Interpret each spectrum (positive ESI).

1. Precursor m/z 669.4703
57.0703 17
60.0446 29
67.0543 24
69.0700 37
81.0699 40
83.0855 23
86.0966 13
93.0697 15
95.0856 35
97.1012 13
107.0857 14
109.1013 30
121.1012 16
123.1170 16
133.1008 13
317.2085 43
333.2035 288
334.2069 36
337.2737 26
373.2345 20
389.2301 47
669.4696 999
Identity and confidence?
Tentative composition C39H66NaO7+. Eluted at 545 s.
Fragment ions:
m/z 57.0703 C4H9+
m/z 67.0543 C5H7+
m/z 69.0700 C5H9+
m/z 81.0699 C6H9+
m/z 83.0855 C6H11+
m/z 93.0697 C7H9+
m/z 95.0856 C7H11+
m/z 97.1012 C7H13+
m/z 107.0857 C8H11+
m/z 109.1013 C8H13+
m/z 317.2085 C18H30NaO3+
m/z 333.2035 C18H30NaO4+
m/z 337.2737 C21H37O3+
m/z 373.2345 C21H34NaO4+
m/z 389.2301 C21H34NaO5+
m/z 669.4696 C39H66NaO7+ (precursor)

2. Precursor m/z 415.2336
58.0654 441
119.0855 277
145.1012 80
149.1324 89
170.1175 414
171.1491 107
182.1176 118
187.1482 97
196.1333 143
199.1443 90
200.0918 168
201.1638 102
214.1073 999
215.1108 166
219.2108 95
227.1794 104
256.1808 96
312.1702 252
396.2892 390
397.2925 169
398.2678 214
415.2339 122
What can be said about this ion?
[M+H]+ of C22H30N4O4; a weak lead is Tentoxin, CC(C)CC1NC(=O)C(C)N(C)C(=O)CNC(=O)C(=Cc2ccccc2)N(C)C1=O or something close to it. Class: Carboxylic acids and derivatives. (p = 0.50). Eluted at 545 s.
Fragment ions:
m/z 58.0654 C3H8N+
m/z 119.0855 C9H11+
m/z 145.1012 C11H13+
m/z 149.1324 C11H17+
m/z 170.1175 C9H16NO2+
m/z 171.1491 C9H19N2O+
m/z 182.1176 C10H16NO2+
m/z 187.1482 C14H19+
m/z 196.1333 C11H18NO2+
m/z 199.1443 C10H19N2O2+
m/z 200.0918 C9H14NO4+
m/z 201.1638 C15H21+
m/z 214.1073 C10H16NO4+
m/z 219.2108 C16H27+
m/z 227.1794 C17H23+
m/z 256.1808 C16H22N3+
m/z 312.1702 C18H22N3O2+
m/z 415.2339 C22H31N4O4+ (precursor)
Candidates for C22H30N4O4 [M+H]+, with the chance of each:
Tentoxin, CC(C)CC1NC(=O)C(C)N(C)C(=O)CNC(=O)C(=Cc2ccccc2)N(C)C1=O: 0.50
CC(C)CC1NC(=O)C(=Cc2ccccc2)N(C)C(=O)CNC(=O)C(C)N(C)C1=O: 0.04
CC(C)CC1NC(=O)CNC(=O)C(=Cc2ccccc2)N(C)C(=O)C(C)N(C)C1=O: 0.03
something else: 0.43

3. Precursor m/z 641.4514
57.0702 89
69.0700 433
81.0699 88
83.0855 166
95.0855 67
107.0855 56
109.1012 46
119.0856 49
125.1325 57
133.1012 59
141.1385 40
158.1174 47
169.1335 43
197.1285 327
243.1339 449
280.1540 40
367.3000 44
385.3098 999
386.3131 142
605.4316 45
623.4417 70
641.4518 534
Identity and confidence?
Tentative composition C38H61N2O6+. (p = 0.82). Eluted at 546 s.
Fragment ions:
m/z 57.0702 C4H9+
m/z 69.0700 C5H9+
m/z 81.0699 C6H9+
m/z 83.0855 C6H11+
m/z 95.0855 C7H11+
m/z 107.0855 C8H11+
m/z 109.1012 C8H13+
m/z 119.0856 C9H11+
m/z 125.1325 C9H17+
m/z 141.1385 C8H17N2+
m/z 158.1174 C8H16NO2+
m/z 169.1335 C9H17N2O+
m/z 197.1285 C10H17N2O2+
m/z 243.1339 C11H19N2O4+
m/z 280.1540 C15H22NO4+
m/z 367.3000 C26H39O+
m/z 385.3098 C26H41O2+
m/z 605.4316 C38H57N2O4+ (2 H2O lost)
m/z 623.4417 C38H59N2O5+ (H2O lost)
m/z 641.4518 C38H61N2O6+ (precursor)

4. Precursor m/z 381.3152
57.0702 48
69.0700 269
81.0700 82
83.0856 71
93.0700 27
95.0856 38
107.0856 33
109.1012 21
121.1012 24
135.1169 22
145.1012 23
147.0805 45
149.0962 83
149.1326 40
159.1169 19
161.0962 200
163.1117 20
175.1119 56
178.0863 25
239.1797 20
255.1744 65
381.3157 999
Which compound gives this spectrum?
Tentative composition C27H41O+. (p = 0.63). Eluted at 542 s.
Fragment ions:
m/z 57.0702 C4H9+
m/z 69.0700 C5H9+
m/z 81.0700 C6H9+
m/z 83.0856 C6H11+
m/z 93.0700 C7H9+
m/z 95.0856 C7H11+
m/z 107.0856 C8H11+
m/z 109.1012 C8H13+
m/z 135.1169 C10H15+
m/z 145.1012 C11H13+
m/z 147.0805 C10H11O+
m/z 149.0962 C10H13O+
m/z 149.1326 C11H17+
m/z 159.1169 C12H15+
m/z 161.0962 C11H13O+
m/z 163.1117 C11H15O+
m/z 175.1119 C12H15O+
m/z 239.1797 C18H23+
m/z 255.1744 C18H23O+
m/z 381.3157 C27H41O+ (precursor)

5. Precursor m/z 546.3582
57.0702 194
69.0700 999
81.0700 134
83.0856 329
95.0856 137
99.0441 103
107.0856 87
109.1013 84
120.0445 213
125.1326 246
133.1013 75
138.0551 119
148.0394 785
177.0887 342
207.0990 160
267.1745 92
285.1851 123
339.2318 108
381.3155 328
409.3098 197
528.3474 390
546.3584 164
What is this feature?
Neutral losses: H2O to 528.3474. Formula candidates: C35H48NO4+ (90% of fragment height). Under C35H48NO4+: main product ions: 528.3474 C35H46NO3+, 409.3098 C28H41O2+, 381.3155 C27H41O+, 339.2318 C23H31O2+, 285.1851 C19H25O2+, 267.1745 C19H23O+, 148.0394 C8H6NO2+, 138.0551 C7H8NO2+, 125.1326 C9H17+, 120.0445 C7H6NO+, 109.1013 C8H13+, 107.0856 C8H11+, 99.0441 C5H7O2+, 95.0856 C7H11+, 83.0856 C6H11+, 81.0700 C6H9+, 69.0700 C5H9+, 57.0702 C4H9+. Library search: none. Eluted at 542 s.

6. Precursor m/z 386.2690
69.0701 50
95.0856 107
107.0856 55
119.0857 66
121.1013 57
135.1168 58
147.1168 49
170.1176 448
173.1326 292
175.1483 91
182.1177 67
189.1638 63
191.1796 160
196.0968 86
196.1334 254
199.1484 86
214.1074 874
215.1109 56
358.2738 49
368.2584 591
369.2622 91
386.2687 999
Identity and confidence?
Likely formula C24H35NO3 ([M+H]+, ion C24H36NO3+). (p = 0.91). Eluted at 544 s.
Fragment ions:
m/z 69.0701 C5H9+
m/z 95.0856 C7H11+
m/z 107.0856 C8H11+
m/z 119.0857 C9H11+
m/z 135.1168 C10H15+
m/z 147.1168 C11H15+
m/z 170.1176 C9H16NO2+
m/z 173.1326 C13H17+
m/z 175.1483 C13H19+
m/z 182.1177 C10H16NO2+
m/z 189.1638 C14H21+
m/z 191.1796 C14H23+
m/z 196.0968 C10H14NO3+
m/z 196.1334 C11H18NO2+
m/z 199.1484 C15H19+
m/z 358.2738 C23H36NO2+ (CO lost)
m/z 368.2584 C24H34NO2+ (H2O lost)
m/z 386.2687 C24H36NO3+ (precursor)

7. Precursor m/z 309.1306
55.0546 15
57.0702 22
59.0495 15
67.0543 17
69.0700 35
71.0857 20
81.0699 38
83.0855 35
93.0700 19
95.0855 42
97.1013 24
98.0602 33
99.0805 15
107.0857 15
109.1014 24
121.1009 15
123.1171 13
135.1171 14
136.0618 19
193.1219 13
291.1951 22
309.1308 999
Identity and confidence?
Likely formula C14H22O6 ([M+Na]+, ion C14H22NaO6+). (p = 0.74). Eluted at 542 s.
Fragment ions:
m/z 55.0546 C4H7+
m/z 57.0702 C4H9+
m/z 59.0495 C3H7O+
m/z 67.0543 C5H7+
m/z 69.0700 C5H9+
m/z 71.0857 C5H11+
m/z 81.0699 C6H9+
m/z 83.0855 C6H11+
m/z 93.0700 C7H9+
m/z 95.0855 C7H11+
m/z 97.1013 C7H13+
m/z 99.0805 C6H11O+
m/z 107.0857 C8H11+
m/z 109.1014 C8H13+
m/z 135.1171 C10H15+
m/z 193.1219 C12H17O2+
m/z 309.1308 C14H22NaO6+ (precursor)

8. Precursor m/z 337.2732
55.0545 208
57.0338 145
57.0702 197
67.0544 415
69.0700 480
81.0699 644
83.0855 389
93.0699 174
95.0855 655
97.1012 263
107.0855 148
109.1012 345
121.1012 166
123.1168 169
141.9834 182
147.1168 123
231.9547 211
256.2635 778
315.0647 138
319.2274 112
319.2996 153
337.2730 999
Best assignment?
Composition C21H37O3+; not identified further. (p = 1.00). Eluted at 545 s.
Fragment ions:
m/z 55.0545 C4H7+
m/z 57.0338 C3H5O+
m/z 57.0702 C4H9+
m/z 67.0544 C5H7+
m/z 69.0700 C5H9+
m/z 81.0699 C6H9+
m/z 83.0855 C6H11+
m/z 93.0699 C7H9+
m/z 95.0855 C7H11+
m/z 97.1012 C7H13+
m/z 107.0855 C8H11+
m/z 109.1012 C8H13+
m/z 147.1168 C11H15+
m/z 337.2730 C21H37O3+ (precursor)

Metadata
Organism: Alternaria
MS platform: Q Exactive
Sample: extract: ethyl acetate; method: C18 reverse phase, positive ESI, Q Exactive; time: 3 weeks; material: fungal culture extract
Project: Chemical and Genetic Fungal Diversity
MassIVE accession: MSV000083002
